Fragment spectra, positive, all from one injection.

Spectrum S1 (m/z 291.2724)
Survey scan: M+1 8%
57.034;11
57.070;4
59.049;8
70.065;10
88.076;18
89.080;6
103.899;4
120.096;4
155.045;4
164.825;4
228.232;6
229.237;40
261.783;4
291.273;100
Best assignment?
Tentative composition C16H36NO3+. The selected precursor is its M+1 isotope peak. RT = 536 s Energy setting: 35.

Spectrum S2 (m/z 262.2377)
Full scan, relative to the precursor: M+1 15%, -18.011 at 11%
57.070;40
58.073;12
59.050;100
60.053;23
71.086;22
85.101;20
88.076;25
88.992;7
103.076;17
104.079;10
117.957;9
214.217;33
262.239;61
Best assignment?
Tentative composition C14H32NO3+. RT = 541 s Energy setting: 35.
Assigned peaks: 262.239 C14H32NO3+ precursor; 214.217 C13H28NO+ loss of CH4O2; 103.076 C5H11O2+; 88.076 C4H10NO+; 85.101 C6H13+; 71.086 C5H11+; 59.050 C3H7O+; 57.070 C4H9+

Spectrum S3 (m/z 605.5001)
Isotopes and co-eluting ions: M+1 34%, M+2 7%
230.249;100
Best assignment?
Ranked ion formulas (unconfirmed): C35H65N4O4+, score 0.47. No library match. RT = 568 s Energy setting: 35.

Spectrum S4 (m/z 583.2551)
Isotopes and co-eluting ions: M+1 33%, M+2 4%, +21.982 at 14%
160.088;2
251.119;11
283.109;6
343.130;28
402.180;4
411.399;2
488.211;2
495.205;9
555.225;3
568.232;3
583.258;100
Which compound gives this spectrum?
Tentative composition C33H35N4O6+. RT = 578 s Energy setting: 35.
Assigned peaks: 583.258 C33H35N4O6+ precursor; 555.225 C31H31N4O6+ loss of C2H4; 495.205 C29H27N4O4+ loss of C4H8O2; 402.180 C21H26N2O6+•; 343.130 C18H19N2O5+; 283.109 C16H15N2O3+; 251.119 C16H15N2O+; 160.088 C9H10N3+
Candidates for C33H34N4O6 [M+H]+, with the chance of each: C=CC1=C(C)C(=O)NC1=Cc1[nH]c(C=c2[nH]c(=CC3=NC(=O)C(C)=C3CCC(=O)O)c(CCC(=O)O)c2C)c(C=C)c1C (16%); C=CC1=C(C)C(=O)NC1=CC1=NC2=Cc3c(C)c(CCC(=O)O)c(C=C4NC(=O)C(C)=C4CCC(=O)O)n3CCC2=C1C (9%); C=CC1=C(C)C(=Cc2[nH]c(C=c3[nH]c(=CC4=NC(=O)C(C)=C4CCC(=O)O)c(CCC(=O)O)c3C)c(C)c2C=C)NC1=O (in silico) (3%); not listed (72%)

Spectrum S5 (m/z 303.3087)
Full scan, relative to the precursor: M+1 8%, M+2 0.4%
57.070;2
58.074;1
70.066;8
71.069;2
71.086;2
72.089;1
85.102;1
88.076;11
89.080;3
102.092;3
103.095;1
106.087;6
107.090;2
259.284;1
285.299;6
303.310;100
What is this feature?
Ion formula C18H40NO2+; adduct and structure open. The selected precursor is its M+1 isotope peak. RT = 584 s Energy setting: 35.

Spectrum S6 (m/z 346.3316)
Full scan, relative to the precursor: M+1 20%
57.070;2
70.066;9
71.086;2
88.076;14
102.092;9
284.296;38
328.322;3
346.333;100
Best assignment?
[M+H]+ of C20H43NO3; a weak lead is 2-[2-(2-hydroxyethoxy)ethyl-tetradecylamino]ethanol, CCCCCCCCCCCCCCN(CCO)CCOCCO or something close to it. RT = 584 s Energy setting: 35.
Assigned peaks: 346.333 C20H44NO3+ precursor; 328.322 C20H42NO2+ loss of H2O; 284.296 C18H38NO+ loss of C2H6O2; 102.092 C5H12NO+; 88.076 C4H10NO+; 71.086 C5H11+; 70.066 C4H8N+; 57.070 C4H9+
Candidates for C20H43NO3 [M+H]+, with the chance of each: 2-[2-(2-hydroxyethoxy)ethyl-tetradecylamino]ethanol, CCCCCCCCCCCCCCN(CCO)CCOCCO (54%); not listed (46%)

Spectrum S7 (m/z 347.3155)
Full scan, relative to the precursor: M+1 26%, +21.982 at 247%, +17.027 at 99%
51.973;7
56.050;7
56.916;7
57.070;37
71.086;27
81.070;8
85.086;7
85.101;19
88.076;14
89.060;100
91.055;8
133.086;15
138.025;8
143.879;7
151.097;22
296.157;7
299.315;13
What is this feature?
[M+H]+ of C20H42O4; a weak lead is 2-[2-(2-tetradecoxyethoxy)ethoxy]ethanol, CCCCCCCCCCCCCCOCCOCCOCCO or something close to it. Likely class: Organooxygen compounds. RT = 605 s Energy setting: 35.
Assigned peaks: 151.097 C6H15O4+; 91.055 C7H7+; 85.101 C6H13+; 81.070 C6H9+; 71.086 C5H11+; 57.070 C4H9+
Candidates for C20H42O4 [M+H]+, with the chance of each: 2-[2-(2-tetradecoxyethoxy)ethoxy]ethanol, CCCCCCCCCCCCCCOCCOCCOCCO (68%); not listed (32%)

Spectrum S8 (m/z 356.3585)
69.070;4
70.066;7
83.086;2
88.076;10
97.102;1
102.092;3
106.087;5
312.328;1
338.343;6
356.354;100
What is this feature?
Low-mass fragments fit 106.087 C4H12NO2+, 102.092 C5H12NO+, 97.102 C7H13+, 88.076 C4H10NO+, 83.086 C6H11+, 70.066 C4H8N+, 69.070 C5H9+. Often a marker: 70.066 (proline immonium); isomers are possible. No formula scored well. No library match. RT = 612 s Energy setting: 35.

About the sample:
Species: Vibrio cholerae
Instrument: Thermo Fusion Orbitrap
Study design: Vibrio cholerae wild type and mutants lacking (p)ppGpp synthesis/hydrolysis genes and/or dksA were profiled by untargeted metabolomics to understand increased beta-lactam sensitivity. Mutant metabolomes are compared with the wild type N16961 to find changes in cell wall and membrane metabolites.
Method: rp pos
Material: bacterial cells
Strain: N16961 background
Sample: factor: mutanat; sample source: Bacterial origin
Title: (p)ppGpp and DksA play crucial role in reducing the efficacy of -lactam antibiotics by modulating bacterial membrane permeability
